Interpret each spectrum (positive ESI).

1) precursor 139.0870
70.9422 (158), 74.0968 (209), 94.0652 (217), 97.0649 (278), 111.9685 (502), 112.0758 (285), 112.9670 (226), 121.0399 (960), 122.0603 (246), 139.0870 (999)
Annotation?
Tentative composition C7H11N2O+. Retention time: 1.4 min.

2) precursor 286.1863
59.0497 (22), 87.0442 (999, C4H7O2+ loss of C7H21NO5), 88.0476 (44), 131.0707 (173, C6H11O3+ loss of C5H17NO4), 219.1230 (180, C10H19O5+ loss of CH9NO2), 220.1264 (28), 237.1336 (49, C10H21O6+ loss of CH7NO)
Which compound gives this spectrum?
C11H28NO7+; most likely C11H24O7 as [M+NH4]+. No structure assigned. Retention time: 1.4 min.
Candidates for C11H24O7 [M+NH4]+, with the chance of each: 0.15 COC(O)COCCOCCOCCOCCO | 0.85 not listed

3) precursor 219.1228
59.0497 (67, C3H7O+ loss of C7H12O4), 85.0652 (50, C5H9O+ loss of C5H10O4), 87.0442 (999, C4H7O2+ loss of C6H12O3), 88.0478 (49), 90.9768 (238), 97.0652 (79, C6H9O+ loss of C4H10O4), 125.0603 (90, C7H9O2+ loss of C3H10O3), 165.0920 (54, C10H13O2+ loss of 3 H2O), 167.0704 (53, C9H11O3+ loss of CH8O2), 167.1072 (77)
Identity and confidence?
C10H19O5+; most likely C10H18O5 as [M+H]+. No structure assigned. Retention time: 1.4 min.

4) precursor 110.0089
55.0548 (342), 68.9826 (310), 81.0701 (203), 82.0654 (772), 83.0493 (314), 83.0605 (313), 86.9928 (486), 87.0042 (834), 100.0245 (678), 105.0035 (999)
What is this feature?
Probably not a sample metabolite as such: magnesium adduct ion, MgC3H4NO2+. Retention time: 1.4 min.

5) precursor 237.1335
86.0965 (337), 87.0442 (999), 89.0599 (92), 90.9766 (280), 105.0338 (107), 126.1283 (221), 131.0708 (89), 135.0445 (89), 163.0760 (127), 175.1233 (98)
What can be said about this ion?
Low-mass fragments fit 131.0708 C6H11O3+, 126.1283 C8H16N+, 89.0599 C4H9O2+, 87.0442 C4H7O2+, 86.0965 C5H12N+. No formula scored well. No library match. Retention time: 1.4 min.

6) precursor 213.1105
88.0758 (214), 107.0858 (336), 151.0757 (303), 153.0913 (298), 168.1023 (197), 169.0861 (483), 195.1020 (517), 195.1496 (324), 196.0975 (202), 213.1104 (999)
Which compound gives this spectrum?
Tentative composition C9H18NaO4+. Another ion of the same compound would help confirm this. Retention time: 1.5 min.

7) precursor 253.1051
87.0442 (354, C4H7O2+ loss of C7H11NaO3), 91.8912 (83), 101.0597 (67, C5H9O2+ loss of C6H9NaO3), 105.0697 (56, C8H9+ loss of C3H9NaO5), 107.0858 (55, C8H11+ loss of C3H7NaO5), 110.0712 (57), 112.0760 (74), 235.1324 (64), 247.0298 (51), 253.1052 (999, C11H18NaO5+ (precursor))
Best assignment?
C11H18NaO5+; most likely C11H18O5 as [M+Na]+. No structure assigned. Another ion of the same compound would help confirm this. Retention time: 1.5 min.

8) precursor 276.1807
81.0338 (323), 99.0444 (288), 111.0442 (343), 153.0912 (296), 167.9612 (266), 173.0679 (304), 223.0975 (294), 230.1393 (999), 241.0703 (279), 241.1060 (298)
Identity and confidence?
Tentative composition C13H26NO5+. This scan alone may not settle the call. Retention time: 1.5 min.

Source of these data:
Source: Homo sapiens
Instrument: Q Exactive
Study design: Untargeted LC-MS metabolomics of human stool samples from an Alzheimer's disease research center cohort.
This injection: material: stool
Study: U19 Stanford ADRC Samples
